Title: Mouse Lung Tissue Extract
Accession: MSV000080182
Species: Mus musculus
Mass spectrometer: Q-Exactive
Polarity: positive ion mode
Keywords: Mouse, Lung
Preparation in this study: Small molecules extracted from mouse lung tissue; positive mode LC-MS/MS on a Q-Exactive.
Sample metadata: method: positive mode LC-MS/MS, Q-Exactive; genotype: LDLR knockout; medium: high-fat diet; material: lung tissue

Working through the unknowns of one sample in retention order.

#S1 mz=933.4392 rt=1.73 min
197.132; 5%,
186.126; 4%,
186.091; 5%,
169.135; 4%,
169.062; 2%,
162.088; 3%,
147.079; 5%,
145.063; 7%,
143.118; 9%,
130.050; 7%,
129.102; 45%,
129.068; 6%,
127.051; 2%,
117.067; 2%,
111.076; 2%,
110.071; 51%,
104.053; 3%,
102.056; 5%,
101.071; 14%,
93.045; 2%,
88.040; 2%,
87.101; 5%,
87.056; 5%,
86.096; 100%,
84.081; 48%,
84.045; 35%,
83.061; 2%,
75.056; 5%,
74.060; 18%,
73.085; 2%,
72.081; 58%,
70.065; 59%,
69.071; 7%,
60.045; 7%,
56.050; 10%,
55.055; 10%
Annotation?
Fragments with one fitting formula: 130.050 C5H8NO3+, 102.056 C4H8NO2+, 101.071 C4H9N2O+, 86.096 C5H12N+, 84.081 C5H10N+, 84.045 C4H6NO+, 75.056 C2H7N2O+, 74.060 C3H8NO+, 72.081 C4H10N+, 70.065 C4H8N+, 69.071 C5H9+, 60.045 C2H6NO+, 56.050 C3H6N+, 55.055 C4H7+.

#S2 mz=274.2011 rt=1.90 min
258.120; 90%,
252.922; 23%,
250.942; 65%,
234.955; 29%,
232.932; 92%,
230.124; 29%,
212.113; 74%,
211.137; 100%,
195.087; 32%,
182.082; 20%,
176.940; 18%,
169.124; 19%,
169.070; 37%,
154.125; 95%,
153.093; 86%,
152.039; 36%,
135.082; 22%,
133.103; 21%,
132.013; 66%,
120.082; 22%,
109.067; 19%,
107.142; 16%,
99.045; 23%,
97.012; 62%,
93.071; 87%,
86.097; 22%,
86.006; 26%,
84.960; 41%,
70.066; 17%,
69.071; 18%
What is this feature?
Fragments with one fitting formula: 99.045 C5H7O2+, 86.097 C5H12N+, 70.066 C4H8N+, 69.071 C5H9+.

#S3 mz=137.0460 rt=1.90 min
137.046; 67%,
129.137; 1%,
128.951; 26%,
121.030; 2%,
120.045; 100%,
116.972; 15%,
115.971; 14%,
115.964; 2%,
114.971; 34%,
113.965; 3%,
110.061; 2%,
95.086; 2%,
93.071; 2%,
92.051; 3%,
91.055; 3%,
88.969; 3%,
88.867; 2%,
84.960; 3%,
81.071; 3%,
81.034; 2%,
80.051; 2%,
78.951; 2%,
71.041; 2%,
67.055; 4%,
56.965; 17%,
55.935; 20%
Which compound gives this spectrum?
Best ion formula, uncertain: C5H5N4O+. A better scan would help confirm this.

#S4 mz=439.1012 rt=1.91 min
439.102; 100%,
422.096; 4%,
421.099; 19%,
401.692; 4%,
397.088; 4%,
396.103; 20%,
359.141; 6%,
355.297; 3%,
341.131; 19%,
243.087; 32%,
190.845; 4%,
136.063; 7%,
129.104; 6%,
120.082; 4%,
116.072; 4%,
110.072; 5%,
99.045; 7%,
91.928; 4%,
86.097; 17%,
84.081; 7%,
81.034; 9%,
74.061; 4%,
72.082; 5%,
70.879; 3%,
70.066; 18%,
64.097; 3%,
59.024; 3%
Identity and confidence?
Ion C17H20N4O8P+, likely [M+H]+ of C17H19N4O8P; structure open.

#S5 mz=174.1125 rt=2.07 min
174.115; 2%,
158.005; 6%,
156.013; 1%,
151.940; 9%,
150.014; 16%,
133.107; 1%,
132.102; 24% (C6H14NO2+ (loss of C2H2O)),
130.034; 2%,
128.107; 21% (C7H14NO+ (loss of CH2O2)),
125.003; 25%,
122.019; 10%,
110.004; 1%,
106.992; 10%,
97.008; 4%,
92.901; 1%,
88.022; 2%,
87.101; 6%,
86.096; 100% (C5H12N+ (loss of C3H4O3)),
70.066; 1%,
60.056; 1%
Identity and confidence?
Tentatively N-acetyl-l-leucine, CC(=O)NC(CC(C)C)C(=O)O or a related isomer (C8H15NO3, [M+H]+). Class: Carboxylic acids and derivatives. Confidence 0.60.
Structure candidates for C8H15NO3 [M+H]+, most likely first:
0.60 N-acetyl-l-leucine, CC(=O)NC(CC(C)C)C(=O)O
0.09 N-acetyl-d-norleucine, CCCCC(NC(C)=O)C(=O)O
0.06 N-Acetyl-allo-isoleucine, CCC(C)C(NC(C)=O)C(=O)O
0.25 none of these

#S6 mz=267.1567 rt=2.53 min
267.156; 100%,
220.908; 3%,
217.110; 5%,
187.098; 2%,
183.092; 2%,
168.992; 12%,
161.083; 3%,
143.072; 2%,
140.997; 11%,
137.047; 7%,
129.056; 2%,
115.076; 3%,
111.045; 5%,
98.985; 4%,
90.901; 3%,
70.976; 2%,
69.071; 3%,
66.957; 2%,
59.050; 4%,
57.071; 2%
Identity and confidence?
Fragments with one fitting formula: 115.076 C6H11O2+, 69.071 C5H9+, 59.050 C3H7O+, 57.071 C4H9+.

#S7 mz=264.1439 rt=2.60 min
217.108; 100% (C10H17O5+ (loss of CH5NO)),
187.099; 28%,
173.083; 28% (C11H11NO+•),
161.083; 74% (C10H11NO+•),
155.071; 14% (C8H11O3+),
149.038; 14%,
143.072; 52%,
129.055; 15% (C6H9O3+),
125.097; 16% (C8H13O+),
122.072; 21% (C8H10O+•),
115.076; 22% (C6H11O2+),
111.045; 75% (C6H7O2+),
88.958; 12%
Annotation?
Best ion formula, uncertain: C11H22NO6+. Confidence 0.87.

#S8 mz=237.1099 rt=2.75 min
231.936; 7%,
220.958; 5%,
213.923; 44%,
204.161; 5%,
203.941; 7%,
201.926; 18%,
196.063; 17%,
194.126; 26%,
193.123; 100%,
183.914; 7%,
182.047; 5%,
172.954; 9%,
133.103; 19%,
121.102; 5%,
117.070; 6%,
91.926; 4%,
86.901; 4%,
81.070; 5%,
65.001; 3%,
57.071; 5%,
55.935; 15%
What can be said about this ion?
Composition C11H18NaO4+; not identified further. This ion alone may not settle the call. Some main peaks are unassigned, so the spectrum may be mixed.

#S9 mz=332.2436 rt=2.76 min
328.071; 5%,
252.171; 23% (C15H24O3+•),
251.164; 100% (C15H23O3+ (loss of C2H11NO2)),
180.784; 5%,
170.127; 7%,
169.125; 31%,
151.113; 8%,
125.097; 8% (C8H13O+),
111.081; 7% (C7H11O+),
94.126; 5%,
93.071; 5% (C7H9+),
70.065; 5%,
69.071; 5% (C5H9+),
54.892; 5%
What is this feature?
Ion C17H34NO5+, likely [M+NH4]+ of C17H30O5; structure open. Confidence 0.79.
Structure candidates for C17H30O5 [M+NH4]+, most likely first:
0.10 CCOC(=O)C=C(C)CCC(O)C1(C)CCC(C(C)(C)O)O1
0.90 none of these

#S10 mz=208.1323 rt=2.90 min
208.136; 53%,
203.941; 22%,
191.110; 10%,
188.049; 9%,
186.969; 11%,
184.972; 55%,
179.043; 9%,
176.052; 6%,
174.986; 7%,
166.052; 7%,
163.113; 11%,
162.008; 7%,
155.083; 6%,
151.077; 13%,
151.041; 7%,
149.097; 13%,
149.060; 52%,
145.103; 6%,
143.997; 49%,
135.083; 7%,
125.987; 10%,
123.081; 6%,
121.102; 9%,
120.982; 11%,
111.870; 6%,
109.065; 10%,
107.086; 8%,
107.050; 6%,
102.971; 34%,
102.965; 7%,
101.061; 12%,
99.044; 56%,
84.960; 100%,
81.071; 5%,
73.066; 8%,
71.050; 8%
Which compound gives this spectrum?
Precursor loses C3H9N to 149.060. Fragments with one fitting formula: 109.065 C7H9O+, 107.086 C8H11+, 101.061 C5H9O2+, 81.071 C6H9+, 73.066 C4H9O+, 71.050 C4H7O+.

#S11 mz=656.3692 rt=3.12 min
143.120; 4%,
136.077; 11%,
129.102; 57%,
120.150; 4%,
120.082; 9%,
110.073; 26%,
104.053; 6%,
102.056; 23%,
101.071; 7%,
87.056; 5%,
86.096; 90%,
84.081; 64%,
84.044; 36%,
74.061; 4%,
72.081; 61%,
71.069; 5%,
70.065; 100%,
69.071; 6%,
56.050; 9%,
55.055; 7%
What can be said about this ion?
Fragments with one fitting formula: 120.082 C8H10N+, 102.056 C4H8NO2+, 101.071 C4H9N2O+, 87.056 C3H7N2O+, 86.096 C5H12N+, 84.081 C5H10N+, 84.044 C4H6NO+, 72.081 C4H10N+, 70.065 C4H8N+, 69.071 C5H9+, 56.050 C3H6N+, 55.055 C4H7+.

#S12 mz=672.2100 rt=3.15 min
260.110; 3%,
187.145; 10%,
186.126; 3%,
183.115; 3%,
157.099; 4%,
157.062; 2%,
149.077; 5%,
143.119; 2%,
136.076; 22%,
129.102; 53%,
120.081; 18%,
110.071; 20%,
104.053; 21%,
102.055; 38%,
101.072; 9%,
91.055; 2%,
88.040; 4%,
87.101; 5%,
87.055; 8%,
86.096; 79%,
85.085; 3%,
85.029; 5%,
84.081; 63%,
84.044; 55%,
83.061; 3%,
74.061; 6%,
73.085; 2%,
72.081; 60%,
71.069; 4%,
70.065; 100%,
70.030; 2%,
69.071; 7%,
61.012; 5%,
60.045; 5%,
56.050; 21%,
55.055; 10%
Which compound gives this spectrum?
Ranked ion formulas (unconfirmed): C24H38N3O19+ (95% of fragment height). Fragments with one fitting formula: 120.081 C8H10N+, 102.055 C4H8NO2+, 101.072 C4H9N2O+, 87.055 C3H7N2O+, 86.096 C5H12N+, 85.029 C4H5O2+, 84.081 C5H10N+, 84.044 C4H6NO+, 74.061 C3H8NO+, 72.081 C4H10N+, 70.065 C4H8N+, 69.071 C5H9+, 60.045 C2H6NO+, 56.050 C3H6N+, 55.055 C4H7+.

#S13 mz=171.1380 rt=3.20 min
154.131; 13%,
153.128; 95% (C10H17O+ (loss of H2O)),
150.014; 93%,
149.941; 18%,
148.977; 29%,
136.122; 12%,
135.117; 85% (C10H15+ (loss of 2 H2O)),
132.004; 18%,
131.931; 6%,
130.967; 13%,
122.019; 53%,
113.097; 6%,
111.117; 11% (C8H15+ (loss of C2H4O2)),
111.082; 6% (C7H11O+ (loss of C3H8O)),
110.105; 11%,
109.101; 100% (C8H13+ (loss of C2H6O2)),
107.086; 35% (C8H11+ (loss of C2H8O2)),
99.004; 6%,
97.065; 10% (C6H9O+ (loss of C4H10O)),
96.090; 8%,
95.086; 82% (C7H11+ (loss of C3H8O2)),
93.070; 25% (C7H9+ (loss of C3H10O2)),
90.904; 4%,
89.071; 88%,
88.953; 9%,
83.086; 19% (C6H11+ (loss of C4H8O2)),
83.050; 3%,
81.070; 5% (C6H9+ (loss of C4H10O2)),
72.045; 60%,
71.050; 9% (C4H7O+),
69.070; 15% (C5H9+),
67.055; 9% (C5H7+),
61.029; 3%,
59.050; 6% (C3H7O+),
57.070; 4%,
55.055; 9% (C4H7+)
Which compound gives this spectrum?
[M+H]+ of C10H18O2; best candidate, uncertain: delta-Decalactone, CCCCCC1CCCC(=O)O1. Class: Lactones. Confidence 0.52.
Structure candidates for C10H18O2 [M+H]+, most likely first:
0.52 delta-Decalactone, CCCCCC1CCCC(=O)O1
0.07 gamma-Decalactone, CCCCCCC1CCC(=O)O1
0.07 7-isopropyl-4-methyloxepan-2-one, CC1CCC(C(C)C)OC(=O)C1
0.04 7-(2-methylpropyl)oxepan-2-one, CC(C)CC1CCCCC(=O)O1
0.30 none of these

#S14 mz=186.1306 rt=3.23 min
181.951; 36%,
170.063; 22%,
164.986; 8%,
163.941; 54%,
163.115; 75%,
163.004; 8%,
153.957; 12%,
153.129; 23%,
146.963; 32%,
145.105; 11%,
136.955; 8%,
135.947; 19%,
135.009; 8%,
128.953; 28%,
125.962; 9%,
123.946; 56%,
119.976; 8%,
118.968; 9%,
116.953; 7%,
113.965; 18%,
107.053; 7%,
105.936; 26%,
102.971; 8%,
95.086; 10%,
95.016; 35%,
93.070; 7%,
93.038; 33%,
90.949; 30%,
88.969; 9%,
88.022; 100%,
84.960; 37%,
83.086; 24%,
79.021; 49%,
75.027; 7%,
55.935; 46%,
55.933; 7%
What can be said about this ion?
Best ion formula, uncertain: C10H20NS+. Some main peaks are unassigned, so the spectrum may be mixed.

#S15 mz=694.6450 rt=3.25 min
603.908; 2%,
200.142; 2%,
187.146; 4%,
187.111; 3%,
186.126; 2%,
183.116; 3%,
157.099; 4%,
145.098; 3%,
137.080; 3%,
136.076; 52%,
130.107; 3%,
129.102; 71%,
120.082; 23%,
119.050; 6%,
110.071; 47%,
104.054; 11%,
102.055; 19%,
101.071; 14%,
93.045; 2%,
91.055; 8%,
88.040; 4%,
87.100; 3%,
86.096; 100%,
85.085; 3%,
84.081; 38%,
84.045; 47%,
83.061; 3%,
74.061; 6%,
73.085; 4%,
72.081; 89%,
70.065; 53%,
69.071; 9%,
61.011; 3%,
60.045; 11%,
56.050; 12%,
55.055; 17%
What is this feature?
Fragments with one fitting formula: 102.055 C4H8NO2+, 101.071 C4H9N2O+, 91.055 C7H7+, 86.096 C5H12N+, 84.081 C5H10N+, 84.045 C4H6NO+, 74.061 C3H8NO+, 72.081 C4H10N+, 70.065 C4H8N+, 69.071 C5H9+, 60.045 C2H6NO+, 56.050 C3H6N+, 55.055 C4H7+.
